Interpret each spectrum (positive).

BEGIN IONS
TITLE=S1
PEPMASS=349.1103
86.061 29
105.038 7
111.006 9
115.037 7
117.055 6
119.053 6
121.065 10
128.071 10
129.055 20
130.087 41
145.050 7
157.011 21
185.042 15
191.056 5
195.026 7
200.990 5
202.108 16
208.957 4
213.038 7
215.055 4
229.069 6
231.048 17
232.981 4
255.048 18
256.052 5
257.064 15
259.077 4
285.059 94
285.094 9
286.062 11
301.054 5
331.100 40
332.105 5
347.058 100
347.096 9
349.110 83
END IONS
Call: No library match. Formula: undetermined. Losses from the precursor: H2O to 331.100. Low-mass fragments fit 117.055 C5H9O3+, 86.061 C4H8NO+. RT = 95 s

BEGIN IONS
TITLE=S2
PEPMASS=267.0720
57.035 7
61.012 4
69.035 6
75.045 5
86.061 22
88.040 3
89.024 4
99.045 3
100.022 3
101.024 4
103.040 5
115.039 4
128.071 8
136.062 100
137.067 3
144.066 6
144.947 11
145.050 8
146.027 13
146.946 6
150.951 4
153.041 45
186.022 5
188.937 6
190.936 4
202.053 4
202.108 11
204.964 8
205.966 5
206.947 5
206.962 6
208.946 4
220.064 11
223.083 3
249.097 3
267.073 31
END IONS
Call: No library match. Formula: undetermined. Low-mass fragments fit 144.066 C6H10NO3+, 103.040 C4H7O3+, 86.061 C4H8NO+, 69.035 C4H5O+, 57.035 C3H5O+. RT = 95 s

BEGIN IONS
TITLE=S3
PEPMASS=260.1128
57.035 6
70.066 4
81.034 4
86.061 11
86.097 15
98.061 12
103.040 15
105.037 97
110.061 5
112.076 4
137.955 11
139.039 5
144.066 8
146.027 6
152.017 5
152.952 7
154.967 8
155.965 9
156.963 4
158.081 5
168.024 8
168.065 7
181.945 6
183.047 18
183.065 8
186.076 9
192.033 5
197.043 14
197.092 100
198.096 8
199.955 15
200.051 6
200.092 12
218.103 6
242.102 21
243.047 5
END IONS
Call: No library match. Formula: undetermined. Losses from the precursor: H2O to 242.102, C2H4O2 to 200.092, C6H10O5 to 98.061. Low-mass fragments fit 144.066 C6H10NO3+, 103.040 C4H7O3+, 98.061 C5H8NO+, 86.097 C5H12N+, 86.061 C4H8NO+, 57.035 C3H5O+. Possible markers: 86.097 (leucine or isoleucine immonium). RT = 95 s

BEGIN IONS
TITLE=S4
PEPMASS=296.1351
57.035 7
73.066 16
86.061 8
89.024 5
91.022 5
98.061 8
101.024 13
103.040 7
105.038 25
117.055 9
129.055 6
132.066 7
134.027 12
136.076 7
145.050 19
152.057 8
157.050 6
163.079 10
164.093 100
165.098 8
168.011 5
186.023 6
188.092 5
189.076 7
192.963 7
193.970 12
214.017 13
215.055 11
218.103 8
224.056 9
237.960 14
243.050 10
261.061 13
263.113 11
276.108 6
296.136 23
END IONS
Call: Likely formula C12H17N5O4 ([M+H]+, ion C12H18N5O4+). RT = 95 s.
Candidates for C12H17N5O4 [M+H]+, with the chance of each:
  N6,N6-Dimethyladenosine, CN(C)c1ncnc2c1ncn2C1OC(CO)C(O)C1O 27%
  CCc1nc2c(N)ncnc2n1C1OC(CO)C(O)C1O 4%
  CNc1nc(C)nc2c1ncn2C1OC(CO)C(O)C1O 3%
  none of these 66%
Peaks:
  57.035 = C3H5O+
  73.066 = C4H9O+
  86.061 = C4H8NO+
  89.024 = C3H5O3+
  98.061 = C5H8NO+ loss of C7H10N4O3
  101.024 = C4H5O3+ loss of C8H13N5O
  103.040 = C4H7O3+ loss of C8H11N5O
  117.055 = C5H9O3+ loss of C7H9N5O
  129.055 = C6H9O3+ loss of C6H9N5O
  132.066 = C5H10NO3+ loss of C7H8N4O
  136.076 = C8H10NO+ loss of C4H8N4O3
  145.050 = C6H9O4+ loss of C6H9N5
  152.057 = C5H6N5O+ loss of C7H12O3
  157.050 = C7H9O4+ loss of C5H9N5
  164.093 = C7H10N5+ loss of C5H8O4
  188.092 = C8H14NO4+ loss of C4H4N4
  296.136 = C12H18N5O4+ (precursor)

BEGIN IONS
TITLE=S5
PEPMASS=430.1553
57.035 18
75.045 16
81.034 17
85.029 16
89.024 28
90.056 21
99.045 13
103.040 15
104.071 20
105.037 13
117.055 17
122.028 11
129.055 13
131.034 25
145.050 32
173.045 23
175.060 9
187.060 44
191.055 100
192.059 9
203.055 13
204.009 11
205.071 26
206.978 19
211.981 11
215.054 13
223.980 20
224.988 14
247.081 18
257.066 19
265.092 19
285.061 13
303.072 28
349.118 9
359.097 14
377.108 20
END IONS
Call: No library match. Formula: undetermined. Low-mass fragments fit 129.055 C6H9O3+, 117.055 C5H9O3+, 104.071 C4H10NO2+, 103.040 C4H7O3+, 99.045 C5H7O2+, 90.056 C3H8NO2+, 89.024 C3H5O3+, 85.029 C4H5O2+, 81.034 C5H5O+, 75.045 C3H7O2+, 57.035 C3H5O+. RT = 95 s

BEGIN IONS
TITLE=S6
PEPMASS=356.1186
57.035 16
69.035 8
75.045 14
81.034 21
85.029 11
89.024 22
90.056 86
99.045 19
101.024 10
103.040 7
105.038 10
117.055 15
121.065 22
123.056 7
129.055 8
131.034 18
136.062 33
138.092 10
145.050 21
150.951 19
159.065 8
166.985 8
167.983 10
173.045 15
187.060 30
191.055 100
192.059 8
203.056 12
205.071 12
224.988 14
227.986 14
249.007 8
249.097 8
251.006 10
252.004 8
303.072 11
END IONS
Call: Likely formula C13H17N5O7 ([M+H]+, ion C13H18N5O7+). A better scan would help confirm this. RT = 96 s.
Peaks:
  57.035 = C3H5O+
  69.035 = C4H5O+
  75.045 = C3H7O2+
  81.034 = C5H5O+
  85.029 = C4H5O2+
  89.024 = C3H5O3+
  90.056 = C3H8NO2+
  99.045 = C5H7O2+
  101.024 = C4H5O3+
  103.040 = C4H7O3+
  117.055 = C5H9O3+
  121.065 = C8H9O+
  123.056 = C6H7N2O+
  129.055 = C6H9O3+
  131.034 = C5H7O4+
  136.062 = C5H6N5+
  138.092 = C8H12NO+
  145.050 = C6H9O4+
  159.065 = C7H11O4+ loss of C6H7N5O3
  173.045 = C7H9O5+ loss of C6H9N5O2
  187.060 = C8H11O5+ loss of C5H7N5O2
  191.055 = C7H11O6+ loss of C6H7N5O
  203.056 = C8H11O6+ loss of C5H7N5O
  205.071 = C8H13O6+ loss of C5H5N5O
  303.072 = C13H11N4O5+ loss of 2 H2O + NH3

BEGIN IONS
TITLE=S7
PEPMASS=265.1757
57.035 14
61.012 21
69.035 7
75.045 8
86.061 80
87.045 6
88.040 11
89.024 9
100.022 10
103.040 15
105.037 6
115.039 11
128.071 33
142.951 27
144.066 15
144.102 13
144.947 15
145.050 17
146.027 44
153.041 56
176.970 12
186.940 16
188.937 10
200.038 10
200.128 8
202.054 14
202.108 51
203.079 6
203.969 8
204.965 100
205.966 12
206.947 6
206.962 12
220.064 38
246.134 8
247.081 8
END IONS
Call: Ion formula probably C11H25N2O5+. This ion alone may not settle the call. Some main peaks are unassigned, so the spectrum may be mixed. RT = 96 s

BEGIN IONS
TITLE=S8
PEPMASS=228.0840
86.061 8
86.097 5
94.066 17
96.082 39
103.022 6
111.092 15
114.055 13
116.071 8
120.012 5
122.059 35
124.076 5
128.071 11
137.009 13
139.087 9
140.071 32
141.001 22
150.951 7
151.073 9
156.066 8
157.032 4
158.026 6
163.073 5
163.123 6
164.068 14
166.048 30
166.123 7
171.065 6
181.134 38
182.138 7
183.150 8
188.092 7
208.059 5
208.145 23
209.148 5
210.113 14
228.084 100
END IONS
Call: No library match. Formula: undetermined. Losses from the precursor: CH2O2 + H2O to 164.068. Low-mass fragments fit 116.071 C5H10NO2+, 114.055 C5H8NO2+, 96.082 C6H10N+, 86.097 C5H12N+, 86.061 C4H8NO+. RT = 96 s

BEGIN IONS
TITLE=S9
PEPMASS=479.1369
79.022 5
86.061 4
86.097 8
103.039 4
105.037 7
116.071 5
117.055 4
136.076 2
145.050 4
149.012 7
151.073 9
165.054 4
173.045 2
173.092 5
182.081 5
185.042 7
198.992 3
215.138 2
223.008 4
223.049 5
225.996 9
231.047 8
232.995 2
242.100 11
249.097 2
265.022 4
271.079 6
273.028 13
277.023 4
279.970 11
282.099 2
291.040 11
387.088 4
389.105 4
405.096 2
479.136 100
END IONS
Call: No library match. Formula: undetermined. Low-mass fragments fit 117.055 C5H9O3+, 116.071 C5H10NO2+, 103.039 C4H7O3+, 86.097 C5H12N+, 86.061 C4H8NO+. Possible markers: 86.097 (leucine or isoleucine immonium). RT = 96 s

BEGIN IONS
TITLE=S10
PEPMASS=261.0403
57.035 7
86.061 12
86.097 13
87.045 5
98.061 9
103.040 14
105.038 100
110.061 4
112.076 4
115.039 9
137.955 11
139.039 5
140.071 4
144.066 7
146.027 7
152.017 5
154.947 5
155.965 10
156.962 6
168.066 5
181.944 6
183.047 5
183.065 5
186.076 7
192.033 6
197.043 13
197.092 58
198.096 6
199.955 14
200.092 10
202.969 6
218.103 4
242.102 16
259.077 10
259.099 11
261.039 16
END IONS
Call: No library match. Formula: undetermined. Low-mass fragments fit 144.066 C6H10NO3+, 103.040 C4H7O3+, 98.061 C5H8NO+, 86.061 C4H8NO+, 57.035 C3H5O+. RT = 96 s

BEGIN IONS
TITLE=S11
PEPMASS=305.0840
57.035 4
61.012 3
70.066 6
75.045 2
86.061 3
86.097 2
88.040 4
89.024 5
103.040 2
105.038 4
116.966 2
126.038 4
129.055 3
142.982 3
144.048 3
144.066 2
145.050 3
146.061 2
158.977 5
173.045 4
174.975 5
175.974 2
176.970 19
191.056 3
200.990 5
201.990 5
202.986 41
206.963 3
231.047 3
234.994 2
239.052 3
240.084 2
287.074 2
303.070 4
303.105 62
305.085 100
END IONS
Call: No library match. Formula: undetermined. Low-mass fragments fit 89.024 C3H5O3+, 88.040 C3H6NO2+, 70.066 C4H8N+, 57.035 C3H5O+. RT = 97 s

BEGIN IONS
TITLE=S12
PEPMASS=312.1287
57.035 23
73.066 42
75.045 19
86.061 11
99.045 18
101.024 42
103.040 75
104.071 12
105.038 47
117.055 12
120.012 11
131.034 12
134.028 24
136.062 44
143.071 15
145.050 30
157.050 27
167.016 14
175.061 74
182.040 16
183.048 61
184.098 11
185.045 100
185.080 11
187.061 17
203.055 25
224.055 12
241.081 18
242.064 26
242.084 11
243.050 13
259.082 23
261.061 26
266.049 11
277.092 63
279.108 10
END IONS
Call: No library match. Formula: undetermined. Losses from the precursor: H2O + NH3 to 277.092. Low-mass fragments fit 117.055 C5H9O3+, 104.071 C4H10NO2+, 103.040 C4H7O3+, 101.024 C4H5O3+, 99.045 C5H7O2+, 86.061 C4H8NO+, 75.045 C3H7O2+, 73.066 C4H9O+, 57.035 C3H5O+. RT = 97 s

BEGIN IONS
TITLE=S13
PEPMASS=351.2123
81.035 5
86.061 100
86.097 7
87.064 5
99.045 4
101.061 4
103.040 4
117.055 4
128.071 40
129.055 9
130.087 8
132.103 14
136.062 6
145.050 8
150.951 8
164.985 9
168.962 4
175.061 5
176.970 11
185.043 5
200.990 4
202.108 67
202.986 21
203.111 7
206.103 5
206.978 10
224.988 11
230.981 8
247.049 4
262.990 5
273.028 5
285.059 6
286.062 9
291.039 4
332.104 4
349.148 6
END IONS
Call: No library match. Candidate ion formulas, none certain: C15H31N2O7+ (score 0.13, explains 52%). Low-mass fragments fit 86.097 C5H12N+, 86.061 C4H8NO+. RT = 97 s

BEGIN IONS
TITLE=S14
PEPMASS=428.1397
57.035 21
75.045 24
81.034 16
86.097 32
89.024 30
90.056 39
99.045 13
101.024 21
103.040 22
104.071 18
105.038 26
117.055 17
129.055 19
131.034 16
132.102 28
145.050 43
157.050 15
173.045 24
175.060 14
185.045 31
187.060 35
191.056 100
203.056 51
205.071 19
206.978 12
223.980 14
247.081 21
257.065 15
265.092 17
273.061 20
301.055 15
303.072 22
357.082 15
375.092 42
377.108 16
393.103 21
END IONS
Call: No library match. Candidate ion formulas, none certain: C16H30NO8S2+ (score 0.10, explains 96%). Losses from the precursor: H2O + NH3 to 393.103. Low-mass fragments fit 117.055 C5H9O3+, 104.071 C4H10NO2+, 103.040 C4H7O3+, 101.024 C4H5O3+, 99.045 C5H7O2+, 90.056 C3H8NO2+, 89.024 C3H5O3+, 86.097 C5H12N+, 81.034 C5H5O+, 75.045 C3H7O2+, 57.035 C3H5O+. Possible markers: 86.097 (leucine or isoleucine immonium). RT = 98 s

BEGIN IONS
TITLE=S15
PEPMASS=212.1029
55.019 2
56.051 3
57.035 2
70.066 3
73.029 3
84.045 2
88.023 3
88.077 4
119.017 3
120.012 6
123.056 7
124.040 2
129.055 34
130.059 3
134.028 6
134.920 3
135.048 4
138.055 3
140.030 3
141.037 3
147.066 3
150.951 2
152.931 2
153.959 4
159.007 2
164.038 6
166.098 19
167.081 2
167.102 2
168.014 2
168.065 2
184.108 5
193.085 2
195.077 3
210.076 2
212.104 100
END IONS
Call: Likely formula C9H13N3O3 ([M+H]+, ion C9H14N3O3+). RT = 98 s.
Peaks:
  55.019 = C3H3O+ loss of C6H11N3O2
  56.051 = C3H6N+ loss of C6H8N2O3
  57.035 = C3H5O+ loss of C6H9N3O2
  70.066 = C4H8N+ loss of C5H6N2O3
  73.029 = C3H5O2+ loss of C6H9N3O
  84.045 = C4H6NO+ loss of C5H8N2O2
  88.077 = C4H10NO+ loss of C5H4N2O2
  123.056 = C6H7N2O+ loss of C3H7NO2
  124.040 = C6H6NO2+ loss of C3H8N2O
  129.055 = C6H9O3+ loss of C3H5N3
  138.055 = C7H8NO2+ loss of C2H6N2O
  166.098 = C8H12N3O+ loss of CH2O2
  167.081 = C8H11N2O2+ loss of CH3NO
  168.065 = C8H10NO3+ loss of CH4N2
  184.108 = C8H14N3O2+ loss of CO
  195.077 = C9H11N2O3+ loss of NH3
  212.104 = C9H14N3O3+ (precursor)

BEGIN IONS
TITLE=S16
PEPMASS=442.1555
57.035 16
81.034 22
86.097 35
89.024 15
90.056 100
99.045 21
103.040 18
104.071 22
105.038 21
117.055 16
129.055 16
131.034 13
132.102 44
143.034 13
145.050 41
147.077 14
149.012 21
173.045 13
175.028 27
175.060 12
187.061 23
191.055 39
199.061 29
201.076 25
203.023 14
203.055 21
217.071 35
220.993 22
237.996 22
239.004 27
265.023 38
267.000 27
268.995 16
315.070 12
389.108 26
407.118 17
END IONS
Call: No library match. Formula: undetermined. Losses from the precursor: H2O + NH3 to 407.118. Low-mass fragments fit 147.077 C5H11N2O3+, 117.055 C5H9O3+, 104.071 C4H10NO2+, 103.040 C4H7O3+, 99.045 C5H7O2+, 90.056 C3H8NO2+, 89.024 C3H5O3+, 86.097 C5H12N+, 81.034 C5H5O+, 57.035 C3H5O+. Possible markers: 86.097 (leucine or isoleucine immonium). RT = 98 s

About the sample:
Species: Fusarium fujikuroi
Acquired on: Q Exactive
Treatment: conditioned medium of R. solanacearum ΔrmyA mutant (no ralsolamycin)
Material: culture extract
Medium: high-nitrogen ICI medium (60 mM NH4NO3)
Title: Fusarium
